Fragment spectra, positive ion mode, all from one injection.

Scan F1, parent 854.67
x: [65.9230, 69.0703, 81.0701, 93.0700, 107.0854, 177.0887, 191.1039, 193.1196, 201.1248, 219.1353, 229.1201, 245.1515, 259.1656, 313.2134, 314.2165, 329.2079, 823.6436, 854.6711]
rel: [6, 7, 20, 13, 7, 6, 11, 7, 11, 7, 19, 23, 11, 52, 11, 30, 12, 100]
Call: By mass alone: 107.0854 C8H11+, 93.0700 C7H9+, 81.0701 C6H9+, 69.0703 C5H9+. Eluted at 9.8 min.

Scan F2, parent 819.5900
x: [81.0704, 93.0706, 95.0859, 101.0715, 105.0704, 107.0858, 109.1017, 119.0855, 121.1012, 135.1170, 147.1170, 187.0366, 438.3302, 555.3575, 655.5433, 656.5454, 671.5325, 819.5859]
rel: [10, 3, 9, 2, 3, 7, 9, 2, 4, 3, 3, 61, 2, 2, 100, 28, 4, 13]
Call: By mass alone: 109.1017 C8H13+, 107.0858 C8H11+, 95.0859 C7H11+, 81.0704 C6H9+. Eluted at 9.8 min.

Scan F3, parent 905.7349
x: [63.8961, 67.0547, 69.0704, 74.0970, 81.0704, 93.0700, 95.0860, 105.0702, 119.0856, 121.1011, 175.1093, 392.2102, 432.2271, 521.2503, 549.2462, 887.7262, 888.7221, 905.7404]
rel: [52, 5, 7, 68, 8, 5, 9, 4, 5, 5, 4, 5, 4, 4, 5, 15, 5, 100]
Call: By mass alone: 119.0856 C9H11+, 105.0702 C8H9+, 95.0860 C7H11+, 93.0700 C7H9+, 81.0704 C6H9+, 74.0970 C4H12N+, 69.0704 C5H9+, 67.0547 C5H7+. Eluted at 9.8 min.

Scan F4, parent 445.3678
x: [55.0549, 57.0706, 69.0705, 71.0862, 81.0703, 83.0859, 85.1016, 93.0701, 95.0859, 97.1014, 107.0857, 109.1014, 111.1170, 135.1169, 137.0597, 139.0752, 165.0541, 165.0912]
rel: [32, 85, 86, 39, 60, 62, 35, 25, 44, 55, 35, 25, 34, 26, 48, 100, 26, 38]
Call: By mass alone: 165.0912 C10H13O2+, 111.1170 C8H15+, 109.1014 C8H13+, 107.0857 C8H11+, 97.1014 C7H13+, 95.0859 C7H11+, 93.0701 C7H9+, 85.1016 C6H13+, 83.0859 C6H11+, 81.0703 C6H9+. Eluted at 9.8 min.

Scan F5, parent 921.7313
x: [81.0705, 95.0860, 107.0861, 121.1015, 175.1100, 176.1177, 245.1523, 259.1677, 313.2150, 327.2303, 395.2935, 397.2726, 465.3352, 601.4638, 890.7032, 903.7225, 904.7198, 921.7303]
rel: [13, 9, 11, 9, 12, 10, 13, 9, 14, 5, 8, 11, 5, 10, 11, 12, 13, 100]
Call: By mass alone: 107.0861 C8H11+, 95.0860 C7H11+. Eluted at 9.8 min.

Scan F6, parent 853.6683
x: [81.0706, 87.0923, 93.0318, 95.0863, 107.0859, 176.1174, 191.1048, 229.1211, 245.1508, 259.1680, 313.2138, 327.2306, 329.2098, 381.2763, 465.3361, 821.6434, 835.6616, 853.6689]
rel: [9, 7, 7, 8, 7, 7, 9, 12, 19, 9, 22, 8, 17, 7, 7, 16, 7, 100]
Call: By mass alone: 107.0859 C8H11+. Eluted at 9.8 min.

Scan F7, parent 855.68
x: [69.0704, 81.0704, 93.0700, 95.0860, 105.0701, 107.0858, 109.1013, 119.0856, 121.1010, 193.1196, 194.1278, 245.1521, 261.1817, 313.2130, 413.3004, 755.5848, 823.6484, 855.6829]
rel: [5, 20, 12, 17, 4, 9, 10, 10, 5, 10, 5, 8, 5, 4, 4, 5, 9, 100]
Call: By mass alone: 119.0856 C9H11+, 109.1013 C8H13+, 107.0858 C8H11+, 105.0701 C8H9+, 95.0860 C7H11+, 93.0700 C7H9+, 81.0704 C6H9+, 69.0704 C5H9+. Eluted at 9.8 min.

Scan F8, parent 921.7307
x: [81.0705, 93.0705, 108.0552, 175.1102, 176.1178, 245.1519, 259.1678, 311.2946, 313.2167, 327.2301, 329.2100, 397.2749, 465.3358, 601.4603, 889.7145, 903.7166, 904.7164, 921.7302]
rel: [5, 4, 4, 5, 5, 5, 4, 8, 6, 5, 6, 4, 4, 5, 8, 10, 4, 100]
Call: By mass alone: 93.0705 C7H9+. Eluted at 9.8 min.

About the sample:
Organism: Euphorbiaceae
Mass spectrometer: Q-Exactive Plus
Study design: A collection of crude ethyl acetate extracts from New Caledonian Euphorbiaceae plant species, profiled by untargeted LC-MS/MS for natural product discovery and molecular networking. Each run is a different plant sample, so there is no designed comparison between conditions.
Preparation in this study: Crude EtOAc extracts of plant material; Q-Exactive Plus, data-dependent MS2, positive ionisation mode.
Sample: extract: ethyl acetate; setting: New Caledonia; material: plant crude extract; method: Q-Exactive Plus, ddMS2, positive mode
Title: New Caledonian Euphorbiaceae part1
